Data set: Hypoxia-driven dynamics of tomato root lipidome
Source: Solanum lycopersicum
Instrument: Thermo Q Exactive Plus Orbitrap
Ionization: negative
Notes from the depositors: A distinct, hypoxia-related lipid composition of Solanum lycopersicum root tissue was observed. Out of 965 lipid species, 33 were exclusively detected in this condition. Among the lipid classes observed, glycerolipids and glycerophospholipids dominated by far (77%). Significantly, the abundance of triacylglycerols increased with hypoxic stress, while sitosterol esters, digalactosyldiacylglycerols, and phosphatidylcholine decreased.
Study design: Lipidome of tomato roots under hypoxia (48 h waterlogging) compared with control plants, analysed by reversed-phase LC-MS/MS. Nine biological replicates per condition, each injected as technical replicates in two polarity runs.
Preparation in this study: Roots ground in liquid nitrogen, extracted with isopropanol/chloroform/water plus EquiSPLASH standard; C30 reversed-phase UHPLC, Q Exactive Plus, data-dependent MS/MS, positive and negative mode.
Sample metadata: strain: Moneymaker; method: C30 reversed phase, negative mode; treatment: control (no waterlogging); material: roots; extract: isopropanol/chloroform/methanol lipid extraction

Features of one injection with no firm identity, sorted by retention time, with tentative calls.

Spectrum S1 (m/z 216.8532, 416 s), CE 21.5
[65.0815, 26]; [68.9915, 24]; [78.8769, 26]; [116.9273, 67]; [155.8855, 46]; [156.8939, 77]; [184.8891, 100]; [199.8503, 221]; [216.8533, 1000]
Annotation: Reads as inorganic or metal-containing ion.

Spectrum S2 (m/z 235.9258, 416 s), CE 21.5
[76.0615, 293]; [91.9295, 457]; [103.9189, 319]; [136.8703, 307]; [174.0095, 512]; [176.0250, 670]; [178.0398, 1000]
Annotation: Reads as inorganic or metal-containing ion. A better scan would help confirm this.

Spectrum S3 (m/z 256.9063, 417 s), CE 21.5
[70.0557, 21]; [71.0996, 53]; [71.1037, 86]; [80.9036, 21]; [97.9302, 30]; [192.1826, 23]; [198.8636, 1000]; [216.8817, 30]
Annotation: Reads as inorganic or metal-containing ion. A better scan would help confirm this.

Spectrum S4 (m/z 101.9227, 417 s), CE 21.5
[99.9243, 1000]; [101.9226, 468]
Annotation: Reads as inorganic or metal-containing ion. A better scan would help confirm this. The spectrum may be mixed.

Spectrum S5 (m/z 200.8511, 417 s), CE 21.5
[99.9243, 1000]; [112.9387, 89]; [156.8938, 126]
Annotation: Reads as inorganic or metal-containing ion. A better scan would help confirm this. The spectrum may be mixed.

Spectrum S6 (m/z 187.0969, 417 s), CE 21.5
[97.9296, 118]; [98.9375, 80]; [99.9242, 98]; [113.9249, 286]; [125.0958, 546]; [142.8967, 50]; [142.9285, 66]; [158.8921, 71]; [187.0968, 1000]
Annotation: Reads as inorganic or metal-containing ion. A better scan would help confirm this.

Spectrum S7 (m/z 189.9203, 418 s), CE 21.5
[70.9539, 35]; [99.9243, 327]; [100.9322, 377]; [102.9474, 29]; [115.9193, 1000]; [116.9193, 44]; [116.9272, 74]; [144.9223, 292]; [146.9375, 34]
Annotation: Reads as inorganic or metal-containing ion.

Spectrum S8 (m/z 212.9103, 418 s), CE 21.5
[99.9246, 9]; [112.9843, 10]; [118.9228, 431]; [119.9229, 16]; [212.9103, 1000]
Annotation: Reads as inorganic or metal-containing ion.

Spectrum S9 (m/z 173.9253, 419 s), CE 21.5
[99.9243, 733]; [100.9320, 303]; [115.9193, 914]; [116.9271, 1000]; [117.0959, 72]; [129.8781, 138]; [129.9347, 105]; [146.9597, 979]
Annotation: Reads as inorganic or metal-containing ion.

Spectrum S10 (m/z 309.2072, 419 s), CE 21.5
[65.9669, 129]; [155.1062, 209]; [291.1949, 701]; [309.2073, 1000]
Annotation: The ion is C18H29O4-. A better scan would help confirm this.

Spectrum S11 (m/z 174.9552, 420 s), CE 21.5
[99.9242, 34]; [100.9243, 30]; [116.9269, 21]; [117.9280, 20]; [146.9600, 1000] = C3ClN2O3-; [174.9548, 194] = C4ClN2O4- precursor
Annotation: Best ion formula, uncertain: C4ClN2O4-.
Candidates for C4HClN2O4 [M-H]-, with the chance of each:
1-chloro-1,3-diazinane-2,4,5,6-tetrone, O=C1NC(=O)N(Cl)C(=O)C1=O 0.13
O=C1NC(=O)C(=O)N(Cl)C1=O (in silico) 0.09
other 0.78

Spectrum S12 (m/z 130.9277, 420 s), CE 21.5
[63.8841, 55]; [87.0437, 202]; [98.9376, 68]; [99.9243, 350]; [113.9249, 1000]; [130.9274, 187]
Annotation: Reads as inorganic or metal-containing ion.

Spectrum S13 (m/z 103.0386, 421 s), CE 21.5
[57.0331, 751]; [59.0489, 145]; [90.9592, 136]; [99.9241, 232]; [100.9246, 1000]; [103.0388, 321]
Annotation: Neutral losses: CH2O2 to 57.0331. No confident formula. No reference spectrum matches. The spectrum may be mixed.

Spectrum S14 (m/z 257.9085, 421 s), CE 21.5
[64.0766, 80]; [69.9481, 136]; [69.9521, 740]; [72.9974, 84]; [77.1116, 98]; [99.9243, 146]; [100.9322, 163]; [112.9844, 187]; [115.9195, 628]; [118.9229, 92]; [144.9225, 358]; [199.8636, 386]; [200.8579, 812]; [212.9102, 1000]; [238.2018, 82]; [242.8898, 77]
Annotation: Reads as inorganic or metal-containing ion.

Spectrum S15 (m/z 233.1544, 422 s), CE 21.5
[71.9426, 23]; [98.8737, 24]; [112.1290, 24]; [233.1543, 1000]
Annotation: Best ion formula, uncertain: C15H21O2-. A better scan would help confirm this.

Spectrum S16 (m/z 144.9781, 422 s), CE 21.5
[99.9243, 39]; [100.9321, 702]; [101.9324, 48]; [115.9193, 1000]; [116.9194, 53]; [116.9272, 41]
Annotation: Reads as inorganic or metal-containing ion. The spectrum may be mixed.

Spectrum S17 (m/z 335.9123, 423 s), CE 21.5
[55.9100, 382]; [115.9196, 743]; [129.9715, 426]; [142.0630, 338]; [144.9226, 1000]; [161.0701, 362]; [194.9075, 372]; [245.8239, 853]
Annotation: Reads as inorganic or metal-containing ion. A better scan would help confirm this.

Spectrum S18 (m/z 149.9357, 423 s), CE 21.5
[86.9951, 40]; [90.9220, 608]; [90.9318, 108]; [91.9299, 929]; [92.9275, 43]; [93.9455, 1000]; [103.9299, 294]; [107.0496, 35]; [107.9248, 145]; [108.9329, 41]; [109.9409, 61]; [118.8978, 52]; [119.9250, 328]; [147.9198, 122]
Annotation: Reads as inorganic or metal-containing ion.

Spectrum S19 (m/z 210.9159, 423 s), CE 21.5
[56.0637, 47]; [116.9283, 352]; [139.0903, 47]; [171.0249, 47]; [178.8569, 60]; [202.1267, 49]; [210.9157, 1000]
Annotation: Reads as inorganic or metal-containing ion. A better scan would help confirm this.
